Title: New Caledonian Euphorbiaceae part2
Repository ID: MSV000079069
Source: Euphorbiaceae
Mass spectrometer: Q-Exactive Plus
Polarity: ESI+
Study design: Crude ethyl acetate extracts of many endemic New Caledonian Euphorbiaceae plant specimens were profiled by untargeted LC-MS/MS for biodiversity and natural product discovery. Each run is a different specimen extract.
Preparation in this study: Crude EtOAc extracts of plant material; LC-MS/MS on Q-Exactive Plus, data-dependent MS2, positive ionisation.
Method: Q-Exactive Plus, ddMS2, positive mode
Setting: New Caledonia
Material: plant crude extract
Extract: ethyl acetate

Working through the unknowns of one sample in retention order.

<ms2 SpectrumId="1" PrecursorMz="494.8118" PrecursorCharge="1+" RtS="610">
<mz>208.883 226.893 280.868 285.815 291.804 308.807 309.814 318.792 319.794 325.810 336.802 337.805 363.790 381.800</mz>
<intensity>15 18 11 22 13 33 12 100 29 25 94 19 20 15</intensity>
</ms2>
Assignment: Reads as inorganic or metal-containing ion. Estimated probability 0.80.

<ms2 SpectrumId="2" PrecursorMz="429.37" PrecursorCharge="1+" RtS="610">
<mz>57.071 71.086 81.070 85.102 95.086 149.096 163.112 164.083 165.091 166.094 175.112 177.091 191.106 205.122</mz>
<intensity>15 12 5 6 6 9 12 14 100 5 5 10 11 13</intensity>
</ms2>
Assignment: By mass alone: 163.112 C11H15O+, 149.096 C10H13O+, 95.086 C7H11+, 85.102 C6H13+, 71.086 C5H11+. No formula scored well. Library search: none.

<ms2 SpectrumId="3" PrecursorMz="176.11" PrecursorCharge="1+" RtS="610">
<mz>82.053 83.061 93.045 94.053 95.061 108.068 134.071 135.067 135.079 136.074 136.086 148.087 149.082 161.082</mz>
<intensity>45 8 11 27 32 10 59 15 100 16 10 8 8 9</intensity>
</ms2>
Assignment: No formula scored well. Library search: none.

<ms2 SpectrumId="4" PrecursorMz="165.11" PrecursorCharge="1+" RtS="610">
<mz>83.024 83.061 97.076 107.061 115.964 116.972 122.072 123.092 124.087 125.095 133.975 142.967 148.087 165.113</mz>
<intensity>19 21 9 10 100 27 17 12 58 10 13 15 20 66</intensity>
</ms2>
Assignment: By mass alone: 97.076 C5H9N2+, 83.061 C4H7N2+. No formula scored well. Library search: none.

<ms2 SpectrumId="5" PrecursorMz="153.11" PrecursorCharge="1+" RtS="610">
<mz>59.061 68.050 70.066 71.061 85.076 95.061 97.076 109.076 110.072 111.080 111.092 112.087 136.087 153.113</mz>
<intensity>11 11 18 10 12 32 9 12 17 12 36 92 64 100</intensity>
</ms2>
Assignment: By mass alone: 85.076 C4H9N2+, 71.061 C3H7N2+, 70.066 C4H8N+. Possible markers: 70.066 (proline immonium). No formula scored well. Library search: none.

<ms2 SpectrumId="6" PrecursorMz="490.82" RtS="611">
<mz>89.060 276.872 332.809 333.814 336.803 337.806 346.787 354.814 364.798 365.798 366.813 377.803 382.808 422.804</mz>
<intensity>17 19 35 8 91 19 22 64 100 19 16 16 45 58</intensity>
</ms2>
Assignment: Reads as inorganic or metal-containing ion. Estimated probability 0.80.

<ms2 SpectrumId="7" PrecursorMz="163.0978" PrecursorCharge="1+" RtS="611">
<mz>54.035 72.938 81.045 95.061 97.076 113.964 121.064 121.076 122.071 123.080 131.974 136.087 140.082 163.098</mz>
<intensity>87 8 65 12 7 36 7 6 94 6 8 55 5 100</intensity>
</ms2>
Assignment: By mass alone: 136.087 C7H10N3+, 123.080 C8H11O+, 122.071 C6H8N3+, 121.076 C7H9N2+, 97.076 C5H9N2+, 95.061 C5H7N2+, 81.045 C4H5N2+. No formula scored well. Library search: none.

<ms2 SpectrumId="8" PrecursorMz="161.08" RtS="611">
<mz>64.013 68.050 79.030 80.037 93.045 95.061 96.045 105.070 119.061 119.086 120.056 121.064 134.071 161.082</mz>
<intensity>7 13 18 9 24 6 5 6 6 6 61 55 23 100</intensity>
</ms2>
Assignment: By mass alone: 96.045 C5H6NO+, 95.061 C5H7N2+, 93.045 C5H5N2+, 79.030 C4H3N2+. No formula scored well. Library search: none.

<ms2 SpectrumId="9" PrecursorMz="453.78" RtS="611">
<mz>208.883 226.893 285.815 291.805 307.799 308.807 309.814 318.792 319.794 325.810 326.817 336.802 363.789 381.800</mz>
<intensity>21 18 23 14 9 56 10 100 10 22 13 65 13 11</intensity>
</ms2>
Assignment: Reads as inorganic or metal-containing ion. Estimated probability 0.80.

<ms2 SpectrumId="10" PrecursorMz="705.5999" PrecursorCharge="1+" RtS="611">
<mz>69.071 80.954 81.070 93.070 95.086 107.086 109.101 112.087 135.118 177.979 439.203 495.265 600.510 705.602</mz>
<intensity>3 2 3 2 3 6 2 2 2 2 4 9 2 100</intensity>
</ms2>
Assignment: By mass alone: 112.087 C5H10N3+, 109.101 C8H13+, 107.086 C8H11+, 95.086 C7H11+, 93.070 C7H9+, 81.070 C6H9+. No formula scored well. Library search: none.

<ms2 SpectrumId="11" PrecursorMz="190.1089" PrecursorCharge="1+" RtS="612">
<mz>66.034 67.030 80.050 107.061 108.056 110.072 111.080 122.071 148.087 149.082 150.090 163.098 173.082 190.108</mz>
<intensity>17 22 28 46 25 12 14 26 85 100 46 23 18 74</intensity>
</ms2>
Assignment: By mass alone: 173.082 C9H9N4+, 163.098 C8H11N4+, 148.087 C8H10N3+, 122.071 C6H8N3+, 110.072 C5H8N3+, 108.056 C5H6N3+, 107.061 C6H7N2+. No formula scored well. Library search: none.

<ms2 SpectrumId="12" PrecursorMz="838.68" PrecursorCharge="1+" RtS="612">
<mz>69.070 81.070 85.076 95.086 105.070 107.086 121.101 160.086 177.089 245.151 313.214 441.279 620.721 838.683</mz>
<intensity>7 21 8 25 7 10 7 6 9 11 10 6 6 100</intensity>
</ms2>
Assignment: By mass alone: 107.086 C8H11+, 105.070 C8H9+, 95.086 C7H11+, 85.076 C4H9N2+, 81.070 C6H9+, 69.070 C5H9+. No formula scored well. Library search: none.

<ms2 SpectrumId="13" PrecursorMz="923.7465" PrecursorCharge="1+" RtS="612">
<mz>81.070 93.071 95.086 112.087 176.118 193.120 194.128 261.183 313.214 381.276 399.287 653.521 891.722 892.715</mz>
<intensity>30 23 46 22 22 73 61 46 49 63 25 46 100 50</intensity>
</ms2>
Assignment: By mass alone: 112.087 C5H10N3+, 95.086 C7H11+, 81.070 C6H9+. No formula scored well. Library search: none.

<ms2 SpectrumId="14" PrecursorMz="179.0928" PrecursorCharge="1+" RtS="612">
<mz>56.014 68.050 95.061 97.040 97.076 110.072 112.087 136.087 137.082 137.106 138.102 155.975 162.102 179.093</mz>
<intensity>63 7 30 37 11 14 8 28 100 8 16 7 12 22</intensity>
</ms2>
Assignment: By mass alone: 137.082 C6H9N4+, 136.087 C7H10N3+, 112.087 C5H10N3+, 110.072 C5H8N3+, 97.076 C5H9N2+, 97.040 C4H5N2O+, 95.061 C5H7N2+. No formula scored well. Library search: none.

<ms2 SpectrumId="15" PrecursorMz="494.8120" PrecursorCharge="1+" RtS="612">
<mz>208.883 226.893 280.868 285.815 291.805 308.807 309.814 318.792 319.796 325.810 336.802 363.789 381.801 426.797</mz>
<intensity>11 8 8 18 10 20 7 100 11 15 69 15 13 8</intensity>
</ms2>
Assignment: Reads as inorganic or metal-containing ion. Estimated probability 0.80.

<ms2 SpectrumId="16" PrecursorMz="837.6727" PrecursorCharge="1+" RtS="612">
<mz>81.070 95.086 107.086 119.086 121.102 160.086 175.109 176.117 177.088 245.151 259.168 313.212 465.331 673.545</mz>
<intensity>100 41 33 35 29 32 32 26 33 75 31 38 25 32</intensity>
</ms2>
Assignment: By mass alone: 119.086 C9H11+, 107.086 C8H11+, 95.086 C7H11+, 81.070 C6H9+. No formula scored well. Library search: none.

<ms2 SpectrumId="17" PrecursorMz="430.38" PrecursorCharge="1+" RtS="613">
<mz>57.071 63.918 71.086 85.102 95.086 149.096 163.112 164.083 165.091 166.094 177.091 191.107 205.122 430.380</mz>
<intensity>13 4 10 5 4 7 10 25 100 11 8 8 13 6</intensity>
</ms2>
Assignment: By mass alone: 163.112 C11H15O+, 149.096 C10H13O+, 71.086 C5H11+. No formula scored well. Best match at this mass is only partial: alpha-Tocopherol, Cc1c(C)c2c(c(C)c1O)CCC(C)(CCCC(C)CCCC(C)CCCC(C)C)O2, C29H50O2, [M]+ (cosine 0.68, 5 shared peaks).

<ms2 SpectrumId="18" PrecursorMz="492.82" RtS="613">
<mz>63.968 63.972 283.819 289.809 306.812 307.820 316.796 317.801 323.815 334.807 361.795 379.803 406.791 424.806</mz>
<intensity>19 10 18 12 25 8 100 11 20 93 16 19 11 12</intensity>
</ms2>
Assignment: Reads as inorganic or metal-containing ion. Estimated probability 0.80.

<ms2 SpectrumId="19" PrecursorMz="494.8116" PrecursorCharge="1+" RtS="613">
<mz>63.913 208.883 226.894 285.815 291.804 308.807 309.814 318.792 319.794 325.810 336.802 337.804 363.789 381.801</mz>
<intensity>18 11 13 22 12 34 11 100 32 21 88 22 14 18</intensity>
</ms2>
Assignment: Reads as inorganic or metal-containing ion. Estimated probability 0.80.

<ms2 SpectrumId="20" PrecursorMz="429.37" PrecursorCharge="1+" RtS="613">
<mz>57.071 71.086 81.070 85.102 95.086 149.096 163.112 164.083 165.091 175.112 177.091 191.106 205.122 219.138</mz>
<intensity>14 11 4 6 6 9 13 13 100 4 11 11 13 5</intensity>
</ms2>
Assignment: By mass alone: 163.112 C11H15O+, 149.096 C10H13O+, 95.086 C7H11+, 85.102 C6H13+, 71.086 C5H11+. No formula scored well. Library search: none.

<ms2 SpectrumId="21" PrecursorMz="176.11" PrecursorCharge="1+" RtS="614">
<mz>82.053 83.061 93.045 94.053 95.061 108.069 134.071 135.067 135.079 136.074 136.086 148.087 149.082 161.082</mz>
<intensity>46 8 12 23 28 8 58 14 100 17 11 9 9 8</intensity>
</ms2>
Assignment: No formula scored well. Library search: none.

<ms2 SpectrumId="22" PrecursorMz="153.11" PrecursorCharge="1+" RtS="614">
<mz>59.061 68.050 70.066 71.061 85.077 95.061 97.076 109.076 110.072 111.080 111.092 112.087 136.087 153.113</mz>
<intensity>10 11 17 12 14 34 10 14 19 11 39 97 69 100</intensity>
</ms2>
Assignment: By mass alone: 85.077 C4H9N2+, 71.061 C3H7N2+. No formula scored well. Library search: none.

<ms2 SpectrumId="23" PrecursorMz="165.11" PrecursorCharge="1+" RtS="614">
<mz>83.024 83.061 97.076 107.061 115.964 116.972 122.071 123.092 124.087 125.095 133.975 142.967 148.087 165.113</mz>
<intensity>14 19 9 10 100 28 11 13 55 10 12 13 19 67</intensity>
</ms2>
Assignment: By mass alone: 97.076 C5H9N2+, 83.061 C4H7N2+. No formula scored well. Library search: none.

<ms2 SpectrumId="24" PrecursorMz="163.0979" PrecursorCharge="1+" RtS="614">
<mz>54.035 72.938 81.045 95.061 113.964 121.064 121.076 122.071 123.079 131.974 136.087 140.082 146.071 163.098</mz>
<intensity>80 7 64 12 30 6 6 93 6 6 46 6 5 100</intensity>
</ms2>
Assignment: By mass alone: 136.087 C7H10N3+, 122.071 C6H8N3+, 121.076 C7H9N2+, 95.061 C5H7N2+, 81.045 C4H5N2+. No formula scored well. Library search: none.

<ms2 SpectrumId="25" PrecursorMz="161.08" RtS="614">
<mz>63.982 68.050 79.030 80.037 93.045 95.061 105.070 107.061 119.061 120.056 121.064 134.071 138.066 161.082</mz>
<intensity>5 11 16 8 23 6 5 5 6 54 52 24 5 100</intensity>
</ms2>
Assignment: By mass alone: 107.061 C6H7N2+, 95.061 C5H7N2+, 93.045 C5H5N2+, 79.030 C4H3N2+, 68.050 C4H6N+. No formula scored well. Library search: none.

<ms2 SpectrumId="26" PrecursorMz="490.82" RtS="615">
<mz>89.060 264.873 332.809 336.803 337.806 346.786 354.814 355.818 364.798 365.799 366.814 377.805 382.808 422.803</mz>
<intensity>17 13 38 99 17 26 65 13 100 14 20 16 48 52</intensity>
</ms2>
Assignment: Reads as inorganic or metal-containing ion. Estimated probability 0.80.

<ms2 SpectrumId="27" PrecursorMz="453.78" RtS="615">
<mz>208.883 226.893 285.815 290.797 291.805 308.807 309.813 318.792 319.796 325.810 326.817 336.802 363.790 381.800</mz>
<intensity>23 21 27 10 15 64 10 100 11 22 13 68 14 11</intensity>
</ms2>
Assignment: Reads as inorganic or metal-containing ion. Estimated probability 0.80.

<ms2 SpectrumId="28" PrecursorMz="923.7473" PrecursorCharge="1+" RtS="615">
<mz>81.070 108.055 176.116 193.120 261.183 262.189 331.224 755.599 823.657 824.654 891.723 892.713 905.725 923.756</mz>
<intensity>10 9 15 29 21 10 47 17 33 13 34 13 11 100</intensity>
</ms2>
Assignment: By mass alone: 81.070 C6H9+. No formula scored well. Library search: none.

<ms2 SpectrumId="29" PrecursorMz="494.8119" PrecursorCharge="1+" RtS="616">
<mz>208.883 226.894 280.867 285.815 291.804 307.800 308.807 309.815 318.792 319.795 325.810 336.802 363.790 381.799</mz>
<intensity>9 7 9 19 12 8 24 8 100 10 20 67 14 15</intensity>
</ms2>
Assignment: Reads as inorganic or metal-containing ion. Estimated probability 0.80.
